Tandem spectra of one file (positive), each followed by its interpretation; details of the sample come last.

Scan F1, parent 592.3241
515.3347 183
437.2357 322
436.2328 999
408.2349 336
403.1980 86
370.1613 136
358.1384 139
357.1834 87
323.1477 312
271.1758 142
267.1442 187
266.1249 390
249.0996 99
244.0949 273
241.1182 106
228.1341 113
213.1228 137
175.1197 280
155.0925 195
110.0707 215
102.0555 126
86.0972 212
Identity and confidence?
Fragments with one fitting formula: 102.0555 C4H8NO2+, 86.0972 C5H12N+. Elutes at 227 s.

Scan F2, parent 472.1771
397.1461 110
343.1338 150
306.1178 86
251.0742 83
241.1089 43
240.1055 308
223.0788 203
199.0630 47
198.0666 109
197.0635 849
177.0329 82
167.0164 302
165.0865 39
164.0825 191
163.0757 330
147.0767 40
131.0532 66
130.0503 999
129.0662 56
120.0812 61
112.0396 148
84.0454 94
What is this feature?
Tentatively CC(C)(C)c1cc(O)c(SCC(NC(=O)CCC(N)C(=O)O)C(=O)NCC(=O)O)cc1O or a related isomer (C20H29N3O8S, [M+H]+). Likely class: Carboxylic acids and derivatives. Elutes at 213 s.
Peaks: 397.1461: C18H25N2O6S+; 343.1338: C15H23N2O5S+; 251.0742: C13H15O3S+; 240.1055: C12H18NO2S+; 223.0788: C12H15O2S+; 199.0630: C6H15O5S+; 197.0635: C10H13O2S+; 167.0164: C8H7O2S+; 164.0825: C8H10N3O+; 163.0757: C10H11O2+; 147.0767: C5H11N2O3+; 130.0503: C5H8NO3+; 129.0662: C5H9N2O2+; 120.0812: C8H10N+; 112.0396: C5H6NO2+; 84.0454: C4H6NO+
Possible structures for C20H29N3O8S [M+H]+ (probability): CC(C)(C)c1cc(O)c(SCC(NC(=O)CCC(N)C(=O)O)C(=O)NCC(=O)O)cc1O: 12%; other: 88%

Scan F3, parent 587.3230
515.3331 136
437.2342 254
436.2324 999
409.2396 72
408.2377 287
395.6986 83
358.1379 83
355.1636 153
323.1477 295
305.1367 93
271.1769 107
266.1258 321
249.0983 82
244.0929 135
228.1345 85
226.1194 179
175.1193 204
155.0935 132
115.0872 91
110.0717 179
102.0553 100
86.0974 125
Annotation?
Fragments with one fitting formula: 115.0872 C5H11N2O+, 102.0553 C4H8NO2+, 86.0974 C5H12N+. Elutes at 215 s.

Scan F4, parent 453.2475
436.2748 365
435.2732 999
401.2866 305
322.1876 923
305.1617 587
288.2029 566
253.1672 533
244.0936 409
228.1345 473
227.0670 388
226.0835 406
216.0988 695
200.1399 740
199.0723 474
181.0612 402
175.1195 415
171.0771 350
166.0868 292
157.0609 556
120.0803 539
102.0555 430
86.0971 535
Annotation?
Fragments with one fitting formula: 102.0555 C4H8NO2+, 86.0971 C5H12N+. Elutes at 213 s.

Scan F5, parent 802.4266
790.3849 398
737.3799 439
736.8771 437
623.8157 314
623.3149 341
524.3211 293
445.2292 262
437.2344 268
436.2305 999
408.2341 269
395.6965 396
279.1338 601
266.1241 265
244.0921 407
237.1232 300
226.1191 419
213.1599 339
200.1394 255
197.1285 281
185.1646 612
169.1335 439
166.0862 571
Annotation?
Unassigned. Elutes at 228 s.

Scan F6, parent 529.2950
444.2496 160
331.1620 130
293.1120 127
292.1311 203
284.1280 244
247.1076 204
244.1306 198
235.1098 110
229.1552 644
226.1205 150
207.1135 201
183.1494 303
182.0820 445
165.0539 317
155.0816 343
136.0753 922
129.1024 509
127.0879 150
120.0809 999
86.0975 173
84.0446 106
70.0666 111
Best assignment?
Ion formula probably C26H45N2O7S+. This spectrum alone may not be enough to confirm it. Elutes at 223 s.
Peaks: 293.1120: C14H17N2O5+; 284.1280: C17H18NO3+; 247.1076: C13H15N2O3+; 229.1552: C11H21N2O3+; 207.1135: C11H15N2O2+; 183.1494: C10H19N2O+; 182.0820: C9H12NO3+; 165.0539: C9H9O3+; 155.0816: C7H11N2O2+; 136.0753: C8H10NO+; 129.1024: C6H13N2O+; 127.0879: C6H11N2O+; 120.0809: C8H10N+; 86.0975: C5H12N+; 84.0446: C4H6NO+; 70.0666: C4H8N+

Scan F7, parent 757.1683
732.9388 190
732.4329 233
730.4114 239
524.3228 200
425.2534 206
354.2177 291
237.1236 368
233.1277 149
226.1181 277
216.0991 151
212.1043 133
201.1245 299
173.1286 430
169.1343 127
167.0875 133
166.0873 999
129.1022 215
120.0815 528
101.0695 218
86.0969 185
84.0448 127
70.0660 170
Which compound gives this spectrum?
Fragments with one fitting formula: 120.0815 C8H10N+, 86.0969 C5H12N+, 84.0448 C4H6NO+, 70.0660 C4H8N+. Elutes at 225 s.

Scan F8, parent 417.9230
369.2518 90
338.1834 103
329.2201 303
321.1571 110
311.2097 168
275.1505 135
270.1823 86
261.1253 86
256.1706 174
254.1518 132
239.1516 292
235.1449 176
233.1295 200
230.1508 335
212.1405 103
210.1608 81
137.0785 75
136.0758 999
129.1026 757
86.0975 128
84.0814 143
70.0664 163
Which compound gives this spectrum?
Fragments with one fitting formula: 86.0975 C5H12N+, 84.0814 C5H10N+, 70.0664 C4H8N+. Elutes at 215 s.

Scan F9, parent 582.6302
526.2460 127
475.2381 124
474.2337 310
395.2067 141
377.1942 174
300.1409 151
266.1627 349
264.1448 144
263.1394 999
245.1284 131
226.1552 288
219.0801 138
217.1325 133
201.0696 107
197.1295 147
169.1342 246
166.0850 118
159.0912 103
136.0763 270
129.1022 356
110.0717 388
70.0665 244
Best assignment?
Fragments with one fitting formula: 70.0665 C4H8N+. Elutes at 222 s.

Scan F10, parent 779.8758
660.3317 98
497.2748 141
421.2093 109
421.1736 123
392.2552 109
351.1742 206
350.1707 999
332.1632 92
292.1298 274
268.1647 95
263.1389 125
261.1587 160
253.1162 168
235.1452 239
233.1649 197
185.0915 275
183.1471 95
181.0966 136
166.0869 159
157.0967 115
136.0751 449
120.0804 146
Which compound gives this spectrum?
Not annotated. Elutes at 228 s.

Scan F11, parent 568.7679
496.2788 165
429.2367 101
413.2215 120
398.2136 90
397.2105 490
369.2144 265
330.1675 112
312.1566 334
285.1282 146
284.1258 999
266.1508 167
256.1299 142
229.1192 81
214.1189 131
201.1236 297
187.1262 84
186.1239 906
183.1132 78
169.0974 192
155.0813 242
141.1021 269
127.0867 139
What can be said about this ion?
Not annotated. Elutes at 213 s.

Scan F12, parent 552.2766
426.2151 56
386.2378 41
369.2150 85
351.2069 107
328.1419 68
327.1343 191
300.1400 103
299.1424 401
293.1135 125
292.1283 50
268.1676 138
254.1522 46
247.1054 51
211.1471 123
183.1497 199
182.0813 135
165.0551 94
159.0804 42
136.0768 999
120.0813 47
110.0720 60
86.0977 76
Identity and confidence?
Fragments with one fitting formula: 136.0768 C8H10NO+, 86.0977 C5H12N+. Elutes at 219 s.

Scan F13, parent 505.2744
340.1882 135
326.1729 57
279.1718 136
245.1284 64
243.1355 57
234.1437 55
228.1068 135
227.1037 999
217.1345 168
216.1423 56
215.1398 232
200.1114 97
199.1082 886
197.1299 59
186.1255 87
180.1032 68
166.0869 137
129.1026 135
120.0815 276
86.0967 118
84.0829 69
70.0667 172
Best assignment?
Formula candidates: C27H41N2O5S+ 0.10. Fragments with one fitting formula: 120.0815 C8H10N+, 86.0967 C5H12N+. Elutes at 212 s.

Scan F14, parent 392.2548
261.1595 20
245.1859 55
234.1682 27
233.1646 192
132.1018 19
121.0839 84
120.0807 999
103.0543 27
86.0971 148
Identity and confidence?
Tentatively Phe-Leu-Ile, CCC(C)C(NC(=O)C(CC(C)C)NC(=O)C(N)Cc1ccccc1)C(=O)O or a related isomer (C21H33N3O4, [M+H]+). Elutes at 229 s.
Peaks: 245.1859: C12H25N2O3+; 233.1646: C14H21N2O+; 120.0807: C8H10N+; 86.0971: C5H12N+

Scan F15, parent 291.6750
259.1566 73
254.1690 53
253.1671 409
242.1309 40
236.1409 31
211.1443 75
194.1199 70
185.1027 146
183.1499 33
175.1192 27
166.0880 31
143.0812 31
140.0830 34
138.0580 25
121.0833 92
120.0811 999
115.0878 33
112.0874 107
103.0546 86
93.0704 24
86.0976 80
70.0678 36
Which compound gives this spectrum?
Fragments with one fitting formula: 86.0976 C5H12N+. Elutes at 217 s.

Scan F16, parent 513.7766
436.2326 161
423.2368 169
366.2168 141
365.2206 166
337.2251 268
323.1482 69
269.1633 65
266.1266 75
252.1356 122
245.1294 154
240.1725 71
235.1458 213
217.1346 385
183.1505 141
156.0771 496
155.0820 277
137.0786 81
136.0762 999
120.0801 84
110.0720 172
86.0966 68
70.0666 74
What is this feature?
Fragments with one fitting formula: 86.0966 C5H12N+, 70.0666 C4H8N+. Elutes at 214 s.

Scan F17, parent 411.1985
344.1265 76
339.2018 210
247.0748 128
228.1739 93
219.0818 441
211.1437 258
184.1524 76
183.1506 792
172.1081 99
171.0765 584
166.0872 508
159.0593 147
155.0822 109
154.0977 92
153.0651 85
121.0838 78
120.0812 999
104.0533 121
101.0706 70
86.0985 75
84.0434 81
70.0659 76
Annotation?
Formula candidates: C19H28N6NaOS+ 0.10. Fragments with one fitting formula: 120.0812 C8H10N+, 101.0706 C4H9N2O+, 70.0659 C4H8N+. Elutes at 224 s.

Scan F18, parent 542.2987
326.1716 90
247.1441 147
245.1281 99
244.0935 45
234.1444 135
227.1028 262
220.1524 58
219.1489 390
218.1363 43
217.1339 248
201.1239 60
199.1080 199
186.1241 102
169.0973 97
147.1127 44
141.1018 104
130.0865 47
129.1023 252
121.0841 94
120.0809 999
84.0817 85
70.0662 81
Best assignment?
Fragments with one fitting formula: 120.0809 C8H10N+, 84.0817 C5H10N+, 70.0662 C4H8N+. Elutes at 228 s.

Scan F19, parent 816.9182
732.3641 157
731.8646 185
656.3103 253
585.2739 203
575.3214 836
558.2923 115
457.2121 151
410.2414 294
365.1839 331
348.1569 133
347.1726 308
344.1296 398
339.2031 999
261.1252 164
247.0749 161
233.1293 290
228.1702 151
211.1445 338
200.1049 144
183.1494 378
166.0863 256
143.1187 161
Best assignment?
No annotation. Elutes at 223 s.

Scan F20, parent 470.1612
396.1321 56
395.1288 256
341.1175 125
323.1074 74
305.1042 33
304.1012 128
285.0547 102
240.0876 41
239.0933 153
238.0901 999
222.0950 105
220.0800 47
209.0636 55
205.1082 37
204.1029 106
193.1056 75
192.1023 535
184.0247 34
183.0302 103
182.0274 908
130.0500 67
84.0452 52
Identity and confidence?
Likely formula C20H27N3O8S ([M+H]+, ion C20H28N3O8S+). Likely class: Carboxylic acids and derivatives. Elutes at 226 s.
Peaks: 395.1288: C18H23N2O6S+; 341.1175: C15H21N2O5S+; 323.1074: C15H19N2O4S+; 285.0547: C11H13N2O5S+; 240.0876: C11H14NO5+; 238.0901: C12H16NO2S+; 222.0950: C12H16NOS+; 220.0800: C12H14NOS+; 209.0636: C11H13O2S+; 204.1029: C12H14NO2+; 192.1023: C11H14NO2+; 182.0274: C8H8NO2S+; 130.0500: C5H8NO3+; 84.0452: C4H6NO+

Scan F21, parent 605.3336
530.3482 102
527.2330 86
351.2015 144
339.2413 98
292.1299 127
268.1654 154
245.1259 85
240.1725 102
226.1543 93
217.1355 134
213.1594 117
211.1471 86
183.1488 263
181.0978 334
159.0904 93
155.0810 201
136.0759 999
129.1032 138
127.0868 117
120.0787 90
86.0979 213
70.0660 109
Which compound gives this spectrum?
Fragments with one fitting formula: 86.0979 C5H12N+, 70.0660 C4H8N+. Elutes at 223 s.

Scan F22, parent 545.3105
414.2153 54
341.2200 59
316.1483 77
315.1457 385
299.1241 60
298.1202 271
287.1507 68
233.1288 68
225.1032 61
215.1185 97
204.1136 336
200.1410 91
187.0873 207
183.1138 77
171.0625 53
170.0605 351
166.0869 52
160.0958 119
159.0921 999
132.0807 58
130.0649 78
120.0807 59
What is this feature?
Likely formula C27H40N6O6 ([M+H]+, ion C27H41N6O6+). This scan alone may not settle the call. Elutes at 222 s.
Peaks: 315.1457: C16H19N4O3+; 298.1202: C16H16N3O3+; 233.1288: C13H17N2O2+; 225.1032: C14H13N2O+; 215.1185: C13H15N2O+; 204.1136: C11H14N3O+; 187.0873: C11H11N2O+; 183.1138: C9H15N2O2+; 170.0605: C11H8NO+; 166.0869: C9H12NO2+; 159.0921: C10H11N2+; 132.0807: C9H10N+; 130.0649: C9H8N+; 120.0807: C8H10N+
Possible structures for C27H40N6O6 [M+H]+ (probability): CC(C)CC(NC(=O)C(NC(=O)C(CCC(N)=O)NC(=O)C(N)Cc1c[nH]c2ccccc12)C(C)C)C(=O)O (in silico): 10%; CCC(C)C(NC(=O)C(NC(=O)C(CCC(N)=O)NC(=O)C(N)Cc1c[nH]c2ccccc12)C(C)C)C(=O)O (in silico): 5%; other: 85%

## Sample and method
Sample origin: Mus musculus
Instrument: impact
Preparation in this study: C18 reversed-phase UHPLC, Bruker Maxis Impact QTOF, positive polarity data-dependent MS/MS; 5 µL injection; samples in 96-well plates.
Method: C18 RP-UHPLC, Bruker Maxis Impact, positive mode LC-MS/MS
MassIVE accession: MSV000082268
